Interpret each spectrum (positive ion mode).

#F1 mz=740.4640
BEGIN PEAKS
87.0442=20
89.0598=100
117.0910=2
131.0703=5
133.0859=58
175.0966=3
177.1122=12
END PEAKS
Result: Peaks explained: 177.1122 C8H17O4+, 133.0859 C6H13O3+, 131.0703 C6H11O3+, 89.0598 C4H9O2+, 87.0442 C4H7O2+. Likely HO-PEG16-OH, OCCOCCOCCOCCOCCOCCOCCOCCOCCOCCOCCOCCOCCOCCOCCOCCO (C32H66O17, [M+NH4]+). Class: Organooxygen compounds. Retention time: 5.0 min.
Ranked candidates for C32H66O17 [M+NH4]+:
  HO-PEG16-OH, OCCOCCOCCOCCOCCOCCOCCOCCOCCOCCOCCOCCOCCOCCOCCOCCO, p=0.84
  none of these, p=0.16

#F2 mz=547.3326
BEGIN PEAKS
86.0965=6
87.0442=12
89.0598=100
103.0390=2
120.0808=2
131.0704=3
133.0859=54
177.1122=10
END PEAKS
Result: Likely dodecaethylene glycol, OCCOCCOCCOCCOCCOCCOCCOCCOCCOCCOCCOCCO (C24H50O13, [M+H]+). Class: Organooxygen compounds. Retention time: 4.4 min.
Ranked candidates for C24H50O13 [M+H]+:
  dodecaethylene glycol, OCCOCCOCCOCCOCCOCCOCCOCCOCCOCCOCCOCCO, p=0.84
  none of these, p=0.16

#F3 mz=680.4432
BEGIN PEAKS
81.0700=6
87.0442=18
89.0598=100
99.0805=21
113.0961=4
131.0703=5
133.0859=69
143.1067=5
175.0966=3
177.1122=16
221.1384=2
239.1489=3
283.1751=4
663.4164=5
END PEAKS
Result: C30H66NO15+; most likely C30H62O15 as [M+NH4]+. No structure assigned. Class: Organooxygen compounds. Retention time: 5.7 min.
Ranked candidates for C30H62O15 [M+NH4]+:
  CCOCCOCCOCCOCCOCCOCCOCCOCCOCCOCCOCCOCCOCCOCCO, p=0.43
  OCCOCCOCCOCCOCCOCCOCCCCOCCOCCOCCOCCOCCOCCOCCO, p=0.17
  none of these, p=0.40

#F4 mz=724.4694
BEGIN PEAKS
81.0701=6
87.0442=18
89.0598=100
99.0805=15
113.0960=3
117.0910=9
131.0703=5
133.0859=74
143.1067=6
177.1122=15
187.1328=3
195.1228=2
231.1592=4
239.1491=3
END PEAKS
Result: Tentative composition C32H70NO16+. Retention time: 5.9 min.
Ranked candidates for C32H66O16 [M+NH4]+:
  OCCOCCOCCOCCOCCOCCOCCOCCCCOCCOCCOCCOCCOCCOCCOCCO (in silico), p=0.11
  CCOCCOCCOCCOCCOCCOCCOCCOCCOCCOCCOCCOCCOCCOCCOCCO, p=0.04
  none of these, p=0.85

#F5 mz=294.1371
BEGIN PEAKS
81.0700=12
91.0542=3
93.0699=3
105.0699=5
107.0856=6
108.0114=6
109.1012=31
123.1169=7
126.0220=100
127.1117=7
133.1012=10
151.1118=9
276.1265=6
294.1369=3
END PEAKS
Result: A weak lead: FA 10:1;O amide of taurine, C12H23NO5S, [M+H]+. Retention time: 5.5 min.

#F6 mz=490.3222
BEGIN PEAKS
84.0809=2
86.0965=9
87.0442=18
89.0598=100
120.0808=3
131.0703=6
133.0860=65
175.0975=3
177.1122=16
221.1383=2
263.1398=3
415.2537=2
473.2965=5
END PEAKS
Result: Likely COCCOCCOCCOCCOCCOCCOCCOCCOCCOCCO (C21H44O11, [M+NH4]+). Class: Organooxygen compounds. Retention time: 4.5 min.
Ranked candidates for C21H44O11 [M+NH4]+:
  COCCOCCOCCOCCOCCOCCOCCOCCOCCOCCO, p=0.72
  none of these, p=0.28

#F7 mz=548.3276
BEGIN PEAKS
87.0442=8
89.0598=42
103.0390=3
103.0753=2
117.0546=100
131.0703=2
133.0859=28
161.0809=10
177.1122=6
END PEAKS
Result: Likely COC(=O)COCCOCCOCCOCCOCCOCCOCCOCCOCCOCCO (C23H46O13, [M+NH4]+). Class: Carboxylic acids and derivatives. Retention time: 5.0 min.
Ranked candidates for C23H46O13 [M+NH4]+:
  COC(=O)COCCOCCOCCOCCOCCOCCOCCOCCOCCOCCO, p=0.73
  O=C(O)CCOCCOCCOCCOCCOCCOCCOCCOCCOCCOCCO, p=0.04
  none of these, p=0.23

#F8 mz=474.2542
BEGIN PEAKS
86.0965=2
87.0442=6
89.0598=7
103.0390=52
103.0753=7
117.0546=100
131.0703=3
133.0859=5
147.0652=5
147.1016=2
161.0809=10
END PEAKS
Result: Assigned ions: 161.0809 C7H13O4+, 117.0546 C5H9O3+, 103.0753 C5H11O2+, 103.0390 C4H7O3+. Likely COC(=O)COCCOCCOCCOCCOCCOCCOCCOCC(=O)O (C19H36O12, [M+NH4]+). Class: Carboxylic acids and derivatives. Retention time: 4.7 min.
Ranked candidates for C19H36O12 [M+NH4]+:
  COC(=O)COCCOCCOCCOCCOCCOCCOCCOCC(=O)O, p=0.72
  none of these, p=0.28

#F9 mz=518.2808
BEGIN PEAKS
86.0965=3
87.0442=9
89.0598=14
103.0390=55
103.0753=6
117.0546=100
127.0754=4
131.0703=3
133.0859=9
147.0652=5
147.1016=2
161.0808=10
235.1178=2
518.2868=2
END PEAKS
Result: Peaks explained: 117.0546 C5H9O3+, 103.0390 C4H7O3+. Tentatively COC(=O)COCCOCCOCCOCCOCCOCCOCCOCCOCC(=O)O (C21H40O13, [M+NH4]+). Class: Carboxylic acids and derivatives. Retention time: 4.9 min.
Ranked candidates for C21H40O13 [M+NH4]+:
  COC(=O)COCCOCCOCCOCCOCCOCCOCCOCCOCC(=O)O, p=0.67
  none of these, p=0.33

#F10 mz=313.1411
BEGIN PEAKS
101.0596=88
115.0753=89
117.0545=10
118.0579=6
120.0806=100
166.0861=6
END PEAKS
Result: By mass alone: 120.0806 C8H10N+, 117.0545 C5H9O3+, 115.0753 C6H11O2+, 101.0596 C5H9O2+. Formula: undetermined. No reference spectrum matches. Retention time: 4.6 min.

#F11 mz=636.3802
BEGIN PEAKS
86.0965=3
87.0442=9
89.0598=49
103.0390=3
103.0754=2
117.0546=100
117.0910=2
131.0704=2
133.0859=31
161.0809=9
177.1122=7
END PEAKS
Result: Fragments: 177.1122 C8H17O4+, 161.0809 C7H13O4+, 133.0859 C6H13O3+, 117.0546 C5H9O3+, 89.0598 C4H9O2+, 87.0442 C4H7O2+. Likely COC(=O)COCCOCCOCCOCCOCCOCCOCCOCCOCCOCCOCCOCCO (C27H54O15, [M+NH4]+). Class: Carboxylic acids and derivatives. Retention time: 5.2 min.
Ranked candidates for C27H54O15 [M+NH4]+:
  COC(=O)COCCOCCOCCOCCOCCOCCOCCOCCOCCOCCOCCOCCO, p=0.73
  O=C(O)CCOCCOCCOCCOCCOCCOCCOCCOCCOCCOCCOCCOCCO, p=0.06
  none of these, p=0.21

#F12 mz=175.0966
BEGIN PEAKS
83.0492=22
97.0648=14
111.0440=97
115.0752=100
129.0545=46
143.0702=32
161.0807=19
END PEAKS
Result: Losses from the precursor: CH4O to 143.0702, C2H6O to 129.0545, C2H4O2 to 115.0752. Likely Dimethyl adipate, COC(=O)CCCCC(=O)OC (C8H14O4, [M+H]+). Class: Fatty Acyls. Retention time: 6.0 min.
Ranked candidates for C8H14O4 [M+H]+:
  Dimethyl adipate, COC(=O)CCCCC(=O)OC, p=0.75
  none of these, p=0.25

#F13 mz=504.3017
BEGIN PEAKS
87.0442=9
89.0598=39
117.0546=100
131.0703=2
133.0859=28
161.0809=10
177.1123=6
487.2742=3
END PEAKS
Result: Likely COC(=O)COCCOCCOCCOCCOCCOCCOCCOCCOCCO (C21H42O12, [M+NH4]+). Class: Carboxylic acids and derivatives. Retention time: 4.9 min.
Ranked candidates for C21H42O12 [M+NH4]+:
  COC(=O)COCCOCCOCCOCCOCCOCCOCCOCCOCCO, p=0.78
  none of these, p=0.22

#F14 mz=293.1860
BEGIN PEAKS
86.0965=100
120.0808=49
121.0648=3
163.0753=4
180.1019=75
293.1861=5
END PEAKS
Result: [M+H]+ of C16H24N2O3; probably COC(=O)C(Cc1ccccc1)NC(=O)C(N)CC(C)C or a near isomer. Class: Carboxylic acids and derivatives. Retention time: 5.2 min.
Ranked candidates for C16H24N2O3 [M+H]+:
  COC(=O)C(Cc1ccccc1)NC(=O)C(N)CC(C)C, p=0.70
  none of these, p=0.30

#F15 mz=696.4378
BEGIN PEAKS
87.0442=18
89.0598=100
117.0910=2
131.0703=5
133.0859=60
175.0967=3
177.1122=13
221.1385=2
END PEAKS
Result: Fragments: 133.0859 C6H13O3+, 89.0598 C4H9O2+, 87.0442 C4H7O2+. Likely HO-PEG15-OH, OCCOCCOCCOCCOCCOCCOCCOCCOCCOCCOCCOCCOCCOCCOCCO (C30H62O16, [M+NH4]+). Retention time: 4.9 min.
Ranked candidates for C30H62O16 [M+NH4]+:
  HO-PEG15-OH, OCCOCCOCCOCCOCCOCCOCCOCCOCCOCCOCCOCCOCCOCCOCCO, p=0.89
  none of these, p=0.11

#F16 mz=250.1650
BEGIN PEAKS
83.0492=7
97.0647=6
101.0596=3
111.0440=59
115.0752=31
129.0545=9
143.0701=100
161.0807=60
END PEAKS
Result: Assigned ions: 161.0807 C7H13O4+, 129.0545 C6H9O3+, 115.0752 C6H11O2+, 111.0440 C6H7O2+, 97.0647 C6H9O+, 83.0492 C5H7O+. C11H24NO5+; most likely C11H20O5 as [M+NH4]+. No structure assigned. Retention time: 5.7 min.
Ranked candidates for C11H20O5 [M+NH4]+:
  7-(4-hydroxybutoxy)-7-oxoheptanoic acid, O=C(O)CCCCCC(=O)OCCCCO, p=0.11
  6-O-(4-hydroxybutyl) 1-O-methyl hexanedioate, COC(=O)CCCCC(=O)OCCCCO, p=0.08
  none of these, p=0.81

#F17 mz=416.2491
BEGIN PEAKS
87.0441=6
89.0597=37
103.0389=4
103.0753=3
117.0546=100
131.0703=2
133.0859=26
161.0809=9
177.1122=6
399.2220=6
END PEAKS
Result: Assigned ions: 399.2220 C17H35O10+, 177.1122 C8H17O4+, 161.0809 C7H13O4+, 133.0859 C6H13O3+, 117.0546 C5H9O3+, 89.0597 C4H9O2+. [M+NH4]+ of C17H34O10; a weak lead is COC(=O)COCCOCCOCCOCCOCCOCCOCCO or something close to it. Class: Carboxylic acids and derivatives. Retention time: 4.4 min.
Ranked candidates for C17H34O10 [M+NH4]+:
  COC(=O)COCCOCCOCCOCCOCCOCCOCCO, p=0.38
  none of these, p=0.62

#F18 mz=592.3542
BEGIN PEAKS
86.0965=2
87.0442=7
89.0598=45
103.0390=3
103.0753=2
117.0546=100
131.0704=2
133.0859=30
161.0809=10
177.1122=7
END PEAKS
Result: Likely COC(=O)COCCOCCOCCOCCOCCOCCOCCOCCOCCOCCOCCO (C25H50O14, [M+NH4]+). Class: Carboxylic acids and derivatives. Retention time: 5.1 min.
Ranked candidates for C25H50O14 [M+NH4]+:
  COC(=O)COCCOCCOCCOCCOCCOCCOCCOCCOCCOCCOCCO, p=0.74
  none of these, p=0.26

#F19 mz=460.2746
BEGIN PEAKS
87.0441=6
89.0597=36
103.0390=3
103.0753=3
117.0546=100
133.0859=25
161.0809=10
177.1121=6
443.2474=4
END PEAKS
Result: Likely COC(=O)COCCOCCOCCOCCOCCOCCOCCOCCO (C19H38O11, [M+NH4]+). Class: Carboxylic acids and derivatives. Retention time: 4.6 min.
Ranked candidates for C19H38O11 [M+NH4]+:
  COC(=O)COCCOCCOCCOCCOCCOCCOCCOCCO, p=0.74
  O=C(O)CCOCCOCCOCCOCCOCCOCCOCCOCCO, p=0.05
  none of these, p=0.21

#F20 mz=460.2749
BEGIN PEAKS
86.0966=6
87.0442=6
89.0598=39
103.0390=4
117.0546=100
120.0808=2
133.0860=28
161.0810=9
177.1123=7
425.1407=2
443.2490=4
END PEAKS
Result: Likely COC(=O)COCCOCCOCCOCCOCCOCCOCCOCCO (C19H38O11, [M+NH4]+). Retention time: 4.5 min.
Ranked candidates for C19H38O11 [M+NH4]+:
  COC(=O)COCCOCCOCCOCCOCCOCCOCCOCCO, p=0.73
  O=C(O)CCOCCOCCOCCOCCOCCOCCOCCOCCO, p=0.05
  none of these, p=0.22

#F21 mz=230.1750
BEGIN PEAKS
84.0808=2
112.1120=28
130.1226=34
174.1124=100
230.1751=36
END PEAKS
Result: Losses from the precursor: C4H8 to 174.1124. Fragments: 174.1124 C8H16NO3+, 130.1226 C7H16NO+, 112.1120 C7H14N+. Likely Icaridin, CCC(C)OC(=O)N1CCCCC1CCO (C12H23NO3, [M+H]+). Class: Piperidines. Retention time: 4.7 min.
Ranked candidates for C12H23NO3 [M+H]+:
  Icaridin, CCC(C)OC(=O)N1CCCCC1CCO, p=0.81
  none of these, p=0.19

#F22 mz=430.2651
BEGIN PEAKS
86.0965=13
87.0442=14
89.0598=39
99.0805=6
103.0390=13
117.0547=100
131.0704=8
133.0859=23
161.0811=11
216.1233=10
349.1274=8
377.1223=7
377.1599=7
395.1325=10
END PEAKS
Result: Fragments: 133.0859 C6H13O3+, 117.0547 C5H9O3+, 89.0598 C4H9O2+. [M+NH4]+ of C18H36O10; a weak lead is COCCOCCOCCOCCOCCOCCOCCOCC(=O)OC or something close to it. Class: Carboxylic acids and derivatives. Retention time: 4.9 min.
Ranked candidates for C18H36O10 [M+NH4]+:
  COCCOCCOCCOCCOCCOCCOCCOCC(=O)OC, p=0.38
  COCCOCCOCCOCCOCCOCCOCCOCCC(=O)O, p=0.12
  COC(=O)CCOCCOCCOCCOCCOCCOCCOCCO, p=0.07
  none of these, p=0.43

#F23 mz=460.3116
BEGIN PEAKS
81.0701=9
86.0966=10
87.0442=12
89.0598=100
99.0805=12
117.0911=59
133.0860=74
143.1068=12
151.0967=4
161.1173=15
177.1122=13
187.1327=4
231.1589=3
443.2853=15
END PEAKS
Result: Losses from the precursor: NH3 to 443.2853. Likely PEG-10EO, CCOCCOCCOCCOCCOCCOCCOCCOCCOCCO (C20H42O10, [M+NH4]+). Class: Organooxygen compounds. Retention time: 5.0 min.
Ranked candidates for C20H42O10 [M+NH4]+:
  PEG-10EO, CCOCCOCCOCCOCCOCCOCCOCCOCCOCCO, p=0.71
  none of these, p=0.29

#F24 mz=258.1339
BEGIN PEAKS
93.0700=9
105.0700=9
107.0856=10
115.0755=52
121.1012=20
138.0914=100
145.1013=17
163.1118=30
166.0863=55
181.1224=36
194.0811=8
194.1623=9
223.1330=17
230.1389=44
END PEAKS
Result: Losses from the precursor: CO to 230.1389. Tentative composition C12H20NO5+. Retention time: 6.1 min.
Ranked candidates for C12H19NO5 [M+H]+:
  COC(=O)CCC1(CCC(=O)OC)CCC(=O)N1, p=0.38
  CC(=O)OC1CC2CC(OC(C)=O)C(C1O)N2C (in silico), p=0.03
  none of these, p=0.59

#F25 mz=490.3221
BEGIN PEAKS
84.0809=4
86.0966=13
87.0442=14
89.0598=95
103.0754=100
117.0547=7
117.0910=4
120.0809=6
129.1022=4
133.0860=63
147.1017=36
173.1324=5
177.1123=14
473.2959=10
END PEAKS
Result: Likely COCCOCCOCCOCCOCCOCCOCCOCCOCCOCCO (C21H44O11, [M+NH4]+). Class: Organooxygen compounds. Retention time: 4.8 min.
Ranked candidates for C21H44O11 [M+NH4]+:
  COCCOCCOCCOCCOCCOCCOCCOCCOCCOCCO, p=0.74
  none of these, p=0.26

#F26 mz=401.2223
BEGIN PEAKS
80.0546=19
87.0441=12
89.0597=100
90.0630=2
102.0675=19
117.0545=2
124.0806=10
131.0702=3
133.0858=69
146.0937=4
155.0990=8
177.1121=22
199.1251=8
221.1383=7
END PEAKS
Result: By mass alone: 133.0858 C6H13O3+, 89.0597 C4H9O2+, 87.0441 C4H7O2+. Formula: undetermined. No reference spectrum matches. Retention time: 5.1 min.

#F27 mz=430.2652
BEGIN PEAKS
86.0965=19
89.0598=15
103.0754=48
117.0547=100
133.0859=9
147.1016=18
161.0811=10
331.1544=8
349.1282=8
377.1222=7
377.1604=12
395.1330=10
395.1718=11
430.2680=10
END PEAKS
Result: [M+NH4]+ of C18H36O10; a weak lead is COCCOCCOCCOCCOCCOCCOCCOCC(=O)OC or something close to it. Class: Carboxylic acids and derivatives. Retention time: 5.2 min.
Ranked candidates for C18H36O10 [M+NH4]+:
  COCCOCCOCCOCCOCCOCCOCCOCC(=O)OC, p=0.34
  COCCOCCOCCOCCOCCOCCOCCOCCC(=O)O, p=0.07
  none of these, p=0.59

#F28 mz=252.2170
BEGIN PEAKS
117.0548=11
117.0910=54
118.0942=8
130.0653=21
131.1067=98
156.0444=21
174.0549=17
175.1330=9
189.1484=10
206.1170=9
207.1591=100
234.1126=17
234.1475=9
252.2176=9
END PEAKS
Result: Losses from the precursor: C2H7N to 207.1591. Main product ions: 207.1591 C10H23O4+, 131.1067 C7H15O2+, 117.0910 C6H13O2+, 117.0548 C5H9O3+. C12H30NO4+; most likely C12H26O4 as [M+NH4]+. No structure assigned. Retention time: 4.6 min.

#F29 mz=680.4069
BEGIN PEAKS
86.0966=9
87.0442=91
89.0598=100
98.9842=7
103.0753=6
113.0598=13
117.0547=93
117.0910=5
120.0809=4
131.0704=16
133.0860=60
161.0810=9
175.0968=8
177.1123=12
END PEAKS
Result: Assigned ions: 117.0547 C5H9O3+, 89.0598 C4H9O2+. C29H62NO16+; most likely C29H58O16 as [M+NH4]+. No structure assigned. Class: Carboxylic acids and derivatives. Retention time: 5.5 min.
Ranked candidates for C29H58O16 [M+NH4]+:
  O=C(O)CCOCCOCCOCCOCCOCCOCCOCCOCCOCCOCCOCCOCCOCCO, p=0.21
  COC(=O)COCCOCCOCCOCCOCCOCCOCCOCCOCCOCCOCCOCCOCCO, p=0.11
  O=COCCOCCOCCOCCOCCOCCOCCOCCOCCOCCOCCOCCOCCOCCO (in silico), p=0.04
  none of these, p=0.64

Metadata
Source given for the study: environmental samples
MS platform: Q Exactive
Study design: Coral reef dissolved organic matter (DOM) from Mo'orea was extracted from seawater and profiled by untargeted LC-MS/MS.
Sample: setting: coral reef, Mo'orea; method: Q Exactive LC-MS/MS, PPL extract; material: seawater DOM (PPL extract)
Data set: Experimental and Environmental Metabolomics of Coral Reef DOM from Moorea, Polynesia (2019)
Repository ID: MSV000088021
